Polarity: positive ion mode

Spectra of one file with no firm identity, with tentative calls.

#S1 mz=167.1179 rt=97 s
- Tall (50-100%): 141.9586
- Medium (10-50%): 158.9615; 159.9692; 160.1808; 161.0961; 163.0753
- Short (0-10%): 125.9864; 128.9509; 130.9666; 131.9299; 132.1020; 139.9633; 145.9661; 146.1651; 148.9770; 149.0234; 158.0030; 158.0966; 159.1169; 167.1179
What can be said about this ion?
No confident match or formula.

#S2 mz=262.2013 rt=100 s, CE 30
- Tall (50-100%): 174.1488 [C9H20NO2+ (C4H8O2 lost)]; 262.2012 [C13H28NO4+ precursor]
- Medium (10-50%): 98.0969 [C6H12N+]; 156.1383 [C9H18NO+]
- Short (0-10%): 59.0498 [C3H7O+]; 84.9603; 114.0916 [C6H12NO+]; 116.1072 [C6H14NO+]; 138.1277 [C9H16N+]; 216.1005; 244.1906 [C13H26NO3+ (H2O lost)]
What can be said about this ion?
C13H28NO4+; most likely C13H27NO4 as [M+H]+. No structure assigned. Confidence 0.87.

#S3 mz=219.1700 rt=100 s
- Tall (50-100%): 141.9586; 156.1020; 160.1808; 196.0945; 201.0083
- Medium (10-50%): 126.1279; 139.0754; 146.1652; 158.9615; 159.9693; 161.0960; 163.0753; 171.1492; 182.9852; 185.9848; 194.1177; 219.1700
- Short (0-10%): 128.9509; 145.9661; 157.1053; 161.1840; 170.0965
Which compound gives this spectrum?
Small ions: 146.1652 C7H20N3+, 126.1279 C8H16N+.

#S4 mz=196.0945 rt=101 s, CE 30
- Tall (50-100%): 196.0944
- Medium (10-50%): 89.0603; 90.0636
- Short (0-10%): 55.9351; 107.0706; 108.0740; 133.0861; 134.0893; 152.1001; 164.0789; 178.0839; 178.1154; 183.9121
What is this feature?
Small ions: 133.0861 C6H13O3+, 107.0706 C4H11O3+, 89.0603 C4H9O2+. Commonly read as 89.0603 (polyethylene glycol unit), though other structures fit.

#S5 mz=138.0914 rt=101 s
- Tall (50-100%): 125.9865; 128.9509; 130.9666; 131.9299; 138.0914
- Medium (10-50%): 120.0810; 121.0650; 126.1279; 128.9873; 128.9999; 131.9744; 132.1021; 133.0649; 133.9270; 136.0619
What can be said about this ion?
C8H12NO+; most likely C8H11NO as [M+H]+. No structure assigned. Some main peaks are unassigned, so the spectrum may be mixed.

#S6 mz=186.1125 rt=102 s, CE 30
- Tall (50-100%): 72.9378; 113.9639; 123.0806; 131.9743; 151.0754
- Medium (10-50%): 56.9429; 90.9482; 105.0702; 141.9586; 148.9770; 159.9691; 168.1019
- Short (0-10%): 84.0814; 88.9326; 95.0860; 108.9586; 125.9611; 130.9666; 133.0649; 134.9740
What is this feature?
Best ion formula, uncertain: C9H16NO3+. Some main peaks are unassigned, so the spectrum may be mixed.

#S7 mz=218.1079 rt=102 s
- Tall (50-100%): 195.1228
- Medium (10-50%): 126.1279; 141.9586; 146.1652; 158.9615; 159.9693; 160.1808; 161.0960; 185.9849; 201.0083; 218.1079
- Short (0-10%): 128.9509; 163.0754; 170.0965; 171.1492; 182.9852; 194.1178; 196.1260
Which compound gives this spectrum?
No annotation.

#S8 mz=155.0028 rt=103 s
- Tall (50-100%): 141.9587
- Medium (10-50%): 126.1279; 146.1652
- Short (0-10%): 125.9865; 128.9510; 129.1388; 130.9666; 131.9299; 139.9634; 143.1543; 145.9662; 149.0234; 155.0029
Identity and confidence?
Likely inorganic or metal-containing ion. This scan alone may not settle the call. Confidence 0.78.

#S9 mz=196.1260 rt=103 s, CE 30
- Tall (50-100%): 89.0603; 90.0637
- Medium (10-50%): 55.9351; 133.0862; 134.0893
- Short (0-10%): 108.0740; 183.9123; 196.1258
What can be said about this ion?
Unassigned.

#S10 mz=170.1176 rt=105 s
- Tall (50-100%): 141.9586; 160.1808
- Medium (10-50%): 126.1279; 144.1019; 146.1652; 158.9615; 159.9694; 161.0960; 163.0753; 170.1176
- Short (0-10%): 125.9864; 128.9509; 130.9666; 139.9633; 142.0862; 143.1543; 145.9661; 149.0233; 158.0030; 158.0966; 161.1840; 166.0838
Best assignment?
Best ion formula, uncertain: C9H16NO2+. Some main peaks are unassigned, so the spectrum may be mixed.

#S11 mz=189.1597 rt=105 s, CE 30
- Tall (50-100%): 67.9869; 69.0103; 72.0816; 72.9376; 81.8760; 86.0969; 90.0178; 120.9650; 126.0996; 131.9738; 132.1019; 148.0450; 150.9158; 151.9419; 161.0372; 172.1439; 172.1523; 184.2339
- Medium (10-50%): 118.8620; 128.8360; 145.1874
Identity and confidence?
Best ion formula, uncertain: C9H21N2O2+. Some main peaks are unassigned, so the spectrum may be mixed.

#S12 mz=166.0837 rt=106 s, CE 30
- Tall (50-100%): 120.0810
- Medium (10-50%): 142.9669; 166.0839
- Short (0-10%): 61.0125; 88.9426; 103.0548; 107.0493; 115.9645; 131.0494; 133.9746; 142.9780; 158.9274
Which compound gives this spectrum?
Ion formula C7H13NNaO2+; adduct and structure open. This ion alone may not settle the call.

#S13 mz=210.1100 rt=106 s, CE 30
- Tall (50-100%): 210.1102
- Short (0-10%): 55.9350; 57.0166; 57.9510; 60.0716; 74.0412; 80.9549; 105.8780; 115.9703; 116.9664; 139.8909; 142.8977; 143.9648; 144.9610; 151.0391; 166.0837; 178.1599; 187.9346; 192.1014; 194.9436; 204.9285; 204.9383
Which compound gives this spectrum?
Ion formula C9H17NNaO3+; adduct and structure open. This ion alone may not settle the call.

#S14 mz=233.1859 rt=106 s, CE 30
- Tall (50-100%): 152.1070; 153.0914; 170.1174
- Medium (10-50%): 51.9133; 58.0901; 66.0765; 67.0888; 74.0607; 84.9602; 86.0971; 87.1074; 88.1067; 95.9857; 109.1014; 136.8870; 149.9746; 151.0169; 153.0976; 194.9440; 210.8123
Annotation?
Best ion formula, uncertain: C11H25N2O3+.

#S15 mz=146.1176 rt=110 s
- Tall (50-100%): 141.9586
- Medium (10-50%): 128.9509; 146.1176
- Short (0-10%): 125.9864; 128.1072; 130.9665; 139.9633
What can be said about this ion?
Best ion formula, uncertain: C7H16NO2+. Some main peaks are unassigned, so the spectrum may be mixed.

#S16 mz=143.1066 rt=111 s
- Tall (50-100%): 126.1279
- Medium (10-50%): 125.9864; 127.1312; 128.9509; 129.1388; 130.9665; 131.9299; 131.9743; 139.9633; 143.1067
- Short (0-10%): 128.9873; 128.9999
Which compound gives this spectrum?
C8H15O2+; most likely C8H14O2 as [M+H]+. No structure assigned.

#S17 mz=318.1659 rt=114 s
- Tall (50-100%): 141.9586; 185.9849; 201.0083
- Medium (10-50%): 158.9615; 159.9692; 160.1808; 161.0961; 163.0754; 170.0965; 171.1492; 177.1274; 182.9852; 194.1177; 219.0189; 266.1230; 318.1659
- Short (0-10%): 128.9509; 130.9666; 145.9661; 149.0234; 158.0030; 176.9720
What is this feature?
Ion formula C13H24N3O6+; adduct and structure open. This scan alone may not settle the call. Some main peaks are unassigned, so the spectrum may be mixed.

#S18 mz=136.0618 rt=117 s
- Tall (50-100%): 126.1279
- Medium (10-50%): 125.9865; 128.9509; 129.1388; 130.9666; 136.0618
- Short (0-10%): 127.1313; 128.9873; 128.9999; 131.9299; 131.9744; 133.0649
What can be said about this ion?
Best ion formula, uncertain: C5H6N5+. Some main peaks are unassigned, so the spectrum may be mixed.

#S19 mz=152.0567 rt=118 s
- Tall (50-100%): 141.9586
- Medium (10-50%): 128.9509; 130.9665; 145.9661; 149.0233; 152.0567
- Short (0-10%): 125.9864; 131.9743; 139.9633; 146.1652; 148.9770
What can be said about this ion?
Ion formula C5H6N5O+; adduct and structure open. This scan alone may not settle the call. Some main peaks are unassigned, so the spectrum may be mixed.

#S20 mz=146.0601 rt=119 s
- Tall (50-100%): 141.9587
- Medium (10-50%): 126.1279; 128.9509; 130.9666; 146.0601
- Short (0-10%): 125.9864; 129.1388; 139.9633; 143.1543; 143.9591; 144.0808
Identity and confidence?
Ion formula C9H8NO+; adduct and structure open. May be an in-source fragment. Some main peaks are unassigned, so the spectrum may be mixed.

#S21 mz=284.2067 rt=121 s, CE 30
- Tall (50-100%): 239.1487 [C10H23O6+ (C2H7N lost)]
- Medium (10-50%): 89.0603 [C4H9O2+]; 133.0860 [C6H13O3+]
- Short (0-10%): 177.1121; 195.1229 [C8H19O5+ (C4H11NO lost)]
What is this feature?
[M+NH4]+ of C12H26O6; best candidate, uncertain: 3,6,9,12,15-Pentaoxaheptadecan-1-ol, CCOCCOCCOCCOCCOCCO. Confidence 0.52.
Ranked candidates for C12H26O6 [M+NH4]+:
  52% 3,6,9,12,15-Pentaoxaheptadecan-1-ol, CCOCCOCCOCCOCCOCCO
  48% none of these

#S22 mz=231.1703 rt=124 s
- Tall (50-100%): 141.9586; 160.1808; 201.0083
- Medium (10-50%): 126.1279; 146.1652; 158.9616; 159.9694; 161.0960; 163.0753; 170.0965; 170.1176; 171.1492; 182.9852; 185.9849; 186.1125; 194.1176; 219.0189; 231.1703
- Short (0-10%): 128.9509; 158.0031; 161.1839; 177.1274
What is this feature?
Mass differences fit C2H7N to 186.1125, C2H4O2 to 171.1492. Small ions: 126.1279 C8H16N+.
